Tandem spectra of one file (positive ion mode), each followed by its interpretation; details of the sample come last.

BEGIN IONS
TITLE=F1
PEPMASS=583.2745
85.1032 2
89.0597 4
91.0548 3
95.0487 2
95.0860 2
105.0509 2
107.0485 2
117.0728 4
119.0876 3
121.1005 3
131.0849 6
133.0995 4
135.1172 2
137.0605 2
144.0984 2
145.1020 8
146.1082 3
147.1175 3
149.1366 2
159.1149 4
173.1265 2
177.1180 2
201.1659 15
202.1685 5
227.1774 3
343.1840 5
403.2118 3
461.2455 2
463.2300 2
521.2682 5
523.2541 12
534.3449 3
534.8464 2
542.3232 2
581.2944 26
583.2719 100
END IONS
Tentative composition C27H44NaO12+. A better scan would help confirm this. Eluted at 228 s.
Peak formulas, by exact mass: m/z 89.0597 C4H9O2+; m/z 91.0548 C7H7+; m/z 95.0487 C6H7O+; m/z 95.0860 C7H11+; m/z 107.0485 C7H7O+; m/z 121.1005 C9H13+; m/z 131.0849 C10H11+; m/z 135.1172 C10H15+; m/z 137.0605 C8H9O2+; m/z 145.1020 C11H13+; m/z 147.1175 C11H15+; m/z 201.1659 C15H21+; m/z 403.2118 C21H32NaO6+; m/z 463.2300 C23H36NaO8+; m/z 523.2541 C25H40NaO10+ loss of C2H4O2; m/z 583.2719 C27H44NaO12+ (precursor)

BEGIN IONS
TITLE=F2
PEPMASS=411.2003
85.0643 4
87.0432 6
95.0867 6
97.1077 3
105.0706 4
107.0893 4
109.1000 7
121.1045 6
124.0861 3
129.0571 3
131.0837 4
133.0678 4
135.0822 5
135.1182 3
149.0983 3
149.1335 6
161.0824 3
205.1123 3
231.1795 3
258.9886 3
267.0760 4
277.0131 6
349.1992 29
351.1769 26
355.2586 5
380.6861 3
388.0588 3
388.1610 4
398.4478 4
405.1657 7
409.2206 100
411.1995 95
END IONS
Composition C19H32NaO8+; not identified further. A better scan would help confirm this. Eluted at 211 s.

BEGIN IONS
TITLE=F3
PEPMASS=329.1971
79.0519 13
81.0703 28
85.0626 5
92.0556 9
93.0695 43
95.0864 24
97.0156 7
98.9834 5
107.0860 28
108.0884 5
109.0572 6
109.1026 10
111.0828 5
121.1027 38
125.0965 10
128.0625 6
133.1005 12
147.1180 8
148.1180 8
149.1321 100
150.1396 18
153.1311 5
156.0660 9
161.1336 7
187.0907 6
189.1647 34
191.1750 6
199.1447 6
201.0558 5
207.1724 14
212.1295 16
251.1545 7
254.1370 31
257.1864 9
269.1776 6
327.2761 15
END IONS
Likely formula C17H28O6 ([M+H]+, ion C17H29O6+). A better scan would help confirm this. Eluted at 211 s.
Peak formulas, by exact mass: m/z 81.0703 C6H9+; m/z 93.0695 C7H9+; m/z 95.0864 C7H11+; m/z 107.0860 C8H11+; m/z 109.1026 C8H13+; m/z 121.1027 C9H13+; m/z 125.0965 C8H13O+; m/z 133.1005 C10H13+; m/z 147.1180 C11H15+; m/z 149.1321 C11H17+; m/z 161.1336 C12H17+; m/z 189.1647 C14H21+; m/z 269.1776 C15H25O4+ loss of C2H4O2

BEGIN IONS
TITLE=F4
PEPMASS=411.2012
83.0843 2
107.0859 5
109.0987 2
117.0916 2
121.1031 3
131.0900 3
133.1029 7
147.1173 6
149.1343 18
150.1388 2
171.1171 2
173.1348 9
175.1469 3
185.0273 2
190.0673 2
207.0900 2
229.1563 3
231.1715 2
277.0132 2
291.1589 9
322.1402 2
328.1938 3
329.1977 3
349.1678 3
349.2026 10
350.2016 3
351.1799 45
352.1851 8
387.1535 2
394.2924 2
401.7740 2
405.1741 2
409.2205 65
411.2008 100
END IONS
Likely formula C19H32O8 ([M+Na]+, ion C19H32NaO8+). Eluted at 212 s.

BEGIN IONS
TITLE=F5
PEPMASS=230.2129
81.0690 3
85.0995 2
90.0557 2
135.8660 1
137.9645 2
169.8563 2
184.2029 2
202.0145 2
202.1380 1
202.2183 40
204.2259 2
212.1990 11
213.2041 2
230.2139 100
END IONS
Likely formula C13H27NO2 ([M+H]+, ion C13H28NO2+). A better scan would help confirm this. Eluted at 220 s.
Peak formulas, by exact mass: m/z 90.0557 C3H8NO2+; m/z 202.2183 C12H28NO+ loss of CO; m/z 230.2139 C13H28NO2+ (precursor)

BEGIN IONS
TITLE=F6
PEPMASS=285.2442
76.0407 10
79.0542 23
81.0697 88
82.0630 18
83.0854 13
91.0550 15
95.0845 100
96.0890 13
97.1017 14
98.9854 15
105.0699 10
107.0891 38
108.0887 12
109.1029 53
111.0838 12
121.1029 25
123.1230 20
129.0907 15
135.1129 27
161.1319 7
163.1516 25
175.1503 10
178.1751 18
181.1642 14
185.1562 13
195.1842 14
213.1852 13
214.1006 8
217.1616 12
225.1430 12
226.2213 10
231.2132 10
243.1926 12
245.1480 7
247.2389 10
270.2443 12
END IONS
Tentative composition C17H33O3+. A better scan would help confirm this. Some main peaks are unassigned, so the spectrum may be mixed. Eluted at 225 s.

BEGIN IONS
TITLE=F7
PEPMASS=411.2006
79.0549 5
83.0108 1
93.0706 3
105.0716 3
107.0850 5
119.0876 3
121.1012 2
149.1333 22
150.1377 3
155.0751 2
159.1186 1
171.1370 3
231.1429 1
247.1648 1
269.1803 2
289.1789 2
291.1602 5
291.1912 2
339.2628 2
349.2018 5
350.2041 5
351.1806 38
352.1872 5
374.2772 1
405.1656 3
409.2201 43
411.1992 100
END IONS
Likely formula C19H32O8 ([M+Na]+, ion C19H32NaO8+). Eluted at 213 s.
Peak formulas, by exact mass: m/z 79.0549 C6H7+; m/z 93.0706 C7H9+; m/z 107.0850 C8H11+; m/z 121.1012 C9H13+; m/z 149.1333 C11H17+; m/z 291.1602 C17H23O4+; m/z 349.2018 C18H30NaO5+ loss of CH2O3; m/z 411.1992 C19H32NaO8+ (precursor)

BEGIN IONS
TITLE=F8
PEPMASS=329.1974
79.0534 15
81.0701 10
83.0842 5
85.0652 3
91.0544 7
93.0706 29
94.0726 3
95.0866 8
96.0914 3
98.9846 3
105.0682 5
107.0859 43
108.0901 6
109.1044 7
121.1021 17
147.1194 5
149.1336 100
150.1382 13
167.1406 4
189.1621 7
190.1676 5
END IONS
Likely formula C17H28O6 ([M+H]+, ion C17H29O6+). Eluted at 212 s.
Peak formulas, by exact mass: m/z 79.0534 C6H7+; m/z 81.0701 C6H9+; m/z 91.0544 C7H7+; m/z 93.0706 C7H9+; m/z 95.0866 C7H11+; m/z 107.0859 C8H11+; m/z 121.1021 C9H13+; m/z 149.1336 C11H17+

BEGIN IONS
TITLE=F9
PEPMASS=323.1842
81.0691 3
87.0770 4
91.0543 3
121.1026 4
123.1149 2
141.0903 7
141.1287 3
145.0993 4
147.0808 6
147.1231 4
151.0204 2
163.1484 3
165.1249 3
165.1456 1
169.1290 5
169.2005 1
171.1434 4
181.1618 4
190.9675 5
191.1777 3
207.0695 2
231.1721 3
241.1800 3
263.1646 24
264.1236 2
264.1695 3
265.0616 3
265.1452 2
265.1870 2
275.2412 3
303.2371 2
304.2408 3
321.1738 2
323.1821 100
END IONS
Tentative composition C16H28NaO5+. A better scan would help confirm this. Eluted at 215 s.
Peak formulas, by exact mass: m/z 81.0691 C6H9+; m/z 91.0543 C7H7+; m/z 121.1026 C9H13+; m/z 141.1287 C9H17O+; m/z 147.0808 C10H11O+; m/z 163.1484 C12H19+; m/z 165.1249 C9H18NaO+; m/z 231.1721 C14H24NaO+ loss of C2H4O4; m/z 241.1800 C14H25O3+ loss of C2H3NaO2; m/z 263.1646 C16H23O3+ loss of H5NaO2; m/z 323.1821 C16H28NaO5+ (precursor)

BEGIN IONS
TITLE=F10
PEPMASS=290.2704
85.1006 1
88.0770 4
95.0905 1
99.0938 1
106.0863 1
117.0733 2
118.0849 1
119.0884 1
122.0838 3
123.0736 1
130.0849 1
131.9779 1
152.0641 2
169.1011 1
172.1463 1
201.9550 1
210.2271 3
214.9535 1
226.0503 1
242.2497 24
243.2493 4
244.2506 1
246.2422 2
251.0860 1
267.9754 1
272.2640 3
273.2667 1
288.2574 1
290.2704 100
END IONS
Likely formula C16H35NO3 ([M+H]+, ion C16H36NO3+). A better scan would help confirm this. Eluted at 237 s.
Peak formulas, by exact mass: m/z 85.1006 C6H13+; m/z 88.0770 C4H10NO+; m/z 106.0863 C4H12NO2+; m/z 242.2497 C15H32NO+ loss of CH4O2; m/z 246.2422 C14H32NO2+ loss of C2H4O; m/z 290.2704 C16H36NO3+ (precursor)

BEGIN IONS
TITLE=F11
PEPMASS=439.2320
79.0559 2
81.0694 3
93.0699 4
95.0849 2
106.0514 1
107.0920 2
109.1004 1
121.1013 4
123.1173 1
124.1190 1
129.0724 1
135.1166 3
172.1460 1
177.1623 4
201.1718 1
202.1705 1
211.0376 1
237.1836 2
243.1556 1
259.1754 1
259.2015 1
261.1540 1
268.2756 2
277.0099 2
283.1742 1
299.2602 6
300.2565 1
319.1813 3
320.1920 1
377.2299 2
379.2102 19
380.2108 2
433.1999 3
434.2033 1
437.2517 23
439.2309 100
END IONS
Likely formula C21H36O8 ([M+Na]+, ion C21H36NaO8+). Eluted at 240 s.
Peak formulas, by exact mass: m/z 81.0694 C6H9+; m/z 93.0699 C7H9+; m/z 95.0849 C7H11+; m/z 121.1013 C9H13+; m/z 123.1173 C9H15+; m/z 135.1166 C10H15+; m/z 237.1836 C13H26NaO2+; m/z 283.1742 C12H27O7+; m/z 299.2602 C18H35O3+; m/z 377.2299 C20H34NaO5+ loss of CH2O3; m/z 379.2102 C19H32NaO6+ loss of C2H4O2; m/z 439.2309 C21H36NaO8+ (precursor)

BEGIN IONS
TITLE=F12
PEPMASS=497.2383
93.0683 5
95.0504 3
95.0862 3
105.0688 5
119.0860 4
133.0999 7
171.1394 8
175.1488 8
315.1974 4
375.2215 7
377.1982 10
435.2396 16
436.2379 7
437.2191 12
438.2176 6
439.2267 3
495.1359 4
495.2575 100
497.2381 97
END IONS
Tentative composition C23H38NaO10+. Eluted at 216 s.

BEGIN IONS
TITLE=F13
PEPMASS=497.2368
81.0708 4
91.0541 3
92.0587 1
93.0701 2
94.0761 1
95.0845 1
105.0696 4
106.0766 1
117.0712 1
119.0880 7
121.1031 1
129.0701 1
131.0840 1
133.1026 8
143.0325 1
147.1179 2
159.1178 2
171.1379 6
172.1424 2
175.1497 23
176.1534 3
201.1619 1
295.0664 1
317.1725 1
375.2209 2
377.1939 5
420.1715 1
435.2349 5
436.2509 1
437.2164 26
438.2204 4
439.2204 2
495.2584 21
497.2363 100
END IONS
Tentative composition C23H38NaO10+. Eluted at 221 s.
Peak formulas, by exact mass: m/z 81.0708 C6H9+; m/z 91.0541 C7H7+; m/z 93.0701 C7H9+; m/z 105.0696 C8H9+; m/z 129.0701 C10H9+; m/z 133.1026 C10H13+; m/z 143.0325 C4H8NaO4+; m/z 147.1179 C11H15+; m/z 159.1178 C12H15+; m/z 171.1379 C10H19O2+; m/z 175.1497 C13H19+; m/z 317.1725 C17H26NaO4+; m/z 377.1939 C19H30NaO6+; m/z 435.2349 C22H36NaO7+ loss of CH2O3; m/z 437.2164 C21H34NaO8+ loss of C2H4O2; m/z 497.2363 C23H38NaO10+ (precursor)

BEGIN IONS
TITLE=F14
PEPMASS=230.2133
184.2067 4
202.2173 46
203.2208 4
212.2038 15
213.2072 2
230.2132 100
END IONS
Likely formula C13H27NO2 ([M+H]+, ion C13H28NO2+). A better scan would help confirm this. Eluted at 222 s.
Peak formulas, by exact mass: m/z 184.2067 C12H26N+ loss of CH2O2; m/z 202.2173 C12H28NO+ loss of CO; m/z 230.2132 C13H28NO2+ (precursor)

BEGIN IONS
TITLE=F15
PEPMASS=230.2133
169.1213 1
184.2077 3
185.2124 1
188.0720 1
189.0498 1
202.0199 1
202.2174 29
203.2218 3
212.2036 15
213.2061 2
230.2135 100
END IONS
Likely formula C13H27NO2 ([M+H]+, ion C13H28NO2+). A better scan would help confirm this. Eluted at 221 s.
Candidates for C13H27NO2 [M+H]+, with the chance of each: CCCCCCCNCCCCCC(=O)O (0.11); none of these (0.89)
Peak formulas, by exact mass: m/z 184.2077 C12H26N+ loss of CH2O2; m/z 202.2174 C12H28NO+ loss of CO; m/z 230.2135 C13H28NO2+ (precursor)

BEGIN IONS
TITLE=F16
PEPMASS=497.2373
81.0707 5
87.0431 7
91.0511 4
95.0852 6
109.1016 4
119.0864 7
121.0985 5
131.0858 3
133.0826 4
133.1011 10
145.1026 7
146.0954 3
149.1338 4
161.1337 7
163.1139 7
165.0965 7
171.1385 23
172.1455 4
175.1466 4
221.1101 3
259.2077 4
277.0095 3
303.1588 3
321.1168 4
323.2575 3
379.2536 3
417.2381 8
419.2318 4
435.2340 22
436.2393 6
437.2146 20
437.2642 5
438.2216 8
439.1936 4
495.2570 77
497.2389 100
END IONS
Mass differences fit C2H4O2 to 437.2146. Fragments with one fitting formula: 161.1337 C12H17+, 145.1026 C11H13+, 133.1011 C10H13+, 119.0864 C9H11+, 95.0852 C7H11+, 81.0707 C6H9+. Eluted at 223 s.

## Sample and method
Organism: Homo sapiens
MS platform: maXis
Study design: Fecal swab extracts from American Gut participants were profiled by untargeted LC-MS/MS. The design compares people who eat more than 30 types of plants per week with those who eat fewer than 10.
Preparation in this study: Fecal swab heads extracted with 90% ethanol-water, sonicated, dried and resuspended; reverse-phase C18 UHPLC on Bruker Impact HD qTOF, positive ESI, data-dependent MS/MS.
Sample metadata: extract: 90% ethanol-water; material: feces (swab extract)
Title: AMG Veg 500 09222016
